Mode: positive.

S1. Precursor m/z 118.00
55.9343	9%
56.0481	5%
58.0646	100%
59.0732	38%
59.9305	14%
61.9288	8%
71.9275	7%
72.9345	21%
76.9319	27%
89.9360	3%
Likely inorganic or metal-containing ion. A better scan would help confirm this. Confidence 0.78. Eluted at 18.6 min.

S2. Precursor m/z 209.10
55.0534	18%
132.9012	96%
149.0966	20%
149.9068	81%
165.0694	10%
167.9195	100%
Likely inorganic or metal-containing ion. Confidence 0.80. Eluted at 18.6 min.

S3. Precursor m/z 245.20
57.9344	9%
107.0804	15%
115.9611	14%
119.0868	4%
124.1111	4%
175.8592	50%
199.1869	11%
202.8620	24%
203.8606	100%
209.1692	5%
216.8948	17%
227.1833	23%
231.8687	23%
Likely inorganic or metal-containing ion. A better scan would help confirm this. Confidence 0.78. Eluted at 18.6 min.

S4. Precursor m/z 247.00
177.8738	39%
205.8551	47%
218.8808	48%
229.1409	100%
Likely inorganic or metal-containing ion. A better scan would help confirm this. Confidence 0.78. Eluted at 18.6 min.

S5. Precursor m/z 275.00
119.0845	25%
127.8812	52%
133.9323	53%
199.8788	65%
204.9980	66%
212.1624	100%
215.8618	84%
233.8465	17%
Likely inorganic or metal-containing ion. A better scan would help confirm this. Confidence 0.78. Eluted at 18.6 min.

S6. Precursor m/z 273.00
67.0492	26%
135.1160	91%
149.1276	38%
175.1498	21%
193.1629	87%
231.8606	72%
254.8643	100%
Likely inorganic or metal-containing ion. A better scan would help confirm this. Confidence 0.78. Eluted at 18.6 min.

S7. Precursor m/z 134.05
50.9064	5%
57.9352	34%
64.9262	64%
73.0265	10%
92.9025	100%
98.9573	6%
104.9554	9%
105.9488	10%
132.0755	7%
Likely inorganic or metal-containing ion. Confidence 0.80. Eluted at 18.7 min.

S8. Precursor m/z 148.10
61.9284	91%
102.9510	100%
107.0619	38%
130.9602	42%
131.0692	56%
Likely inorganic or metal-containing ion. A better scan would help confirm this. Confidence 0.78. Eluted at 18.7 min.

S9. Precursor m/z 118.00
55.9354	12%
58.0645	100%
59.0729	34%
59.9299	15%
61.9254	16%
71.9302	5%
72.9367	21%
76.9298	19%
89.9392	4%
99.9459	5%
Likely inorganic or metal-containing ion. A better scan would help confirm this. Confidence 0.78. Eluted at 18.7 min.

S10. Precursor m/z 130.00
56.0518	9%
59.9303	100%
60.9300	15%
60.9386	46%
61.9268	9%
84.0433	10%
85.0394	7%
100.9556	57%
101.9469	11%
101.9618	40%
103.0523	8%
Likely inorganic or metal-containing ion. Confidence 0.80. Eluted at 18.7 min.

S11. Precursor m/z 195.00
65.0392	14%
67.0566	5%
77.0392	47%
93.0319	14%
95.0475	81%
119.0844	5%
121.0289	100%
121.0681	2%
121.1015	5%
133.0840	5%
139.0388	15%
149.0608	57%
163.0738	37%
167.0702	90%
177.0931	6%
Unknown. Eluted at 18.7 min.

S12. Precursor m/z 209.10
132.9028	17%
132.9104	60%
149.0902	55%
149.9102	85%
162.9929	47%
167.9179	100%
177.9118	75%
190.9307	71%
Likely inorganic or metal-containing ion. Confidence 0.80. Eluted at 18.7 min.

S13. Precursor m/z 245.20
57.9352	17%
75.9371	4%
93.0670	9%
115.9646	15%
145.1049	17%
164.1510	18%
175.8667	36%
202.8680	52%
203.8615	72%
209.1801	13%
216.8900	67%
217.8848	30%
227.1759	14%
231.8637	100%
Likely inorganic or metal-containing ion. A better scan would help confirm this. Confidence 0.78. Eluted at 18.7 min.

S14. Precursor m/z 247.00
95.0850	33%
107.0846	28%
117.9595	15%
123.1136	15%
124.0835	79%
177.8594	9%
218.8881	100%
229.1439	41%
Likely inorganic or metal-containing ion. A better scan would help confirm this. Confidence 0.78. Eluted at 18.7 min.

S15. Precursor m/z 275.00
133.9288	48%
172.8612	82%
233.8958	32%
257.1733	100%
Likely inorganic or metal-containing ion. A better scan would help confirm this. Confidence 0.78. Eluted at 18.7 min.

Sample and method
Species: Mus musculus
Acquired on: ABI Sciex 5600 TripleTOF
Preparation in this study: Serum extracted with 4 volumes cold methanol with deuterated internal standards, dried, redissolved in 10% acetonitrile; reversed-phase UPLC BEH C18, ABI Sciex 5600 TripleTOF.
Genotype: Ahr heterozygous (Ahr+/-)
Treatment: none (chow diet)
Material: serum
Data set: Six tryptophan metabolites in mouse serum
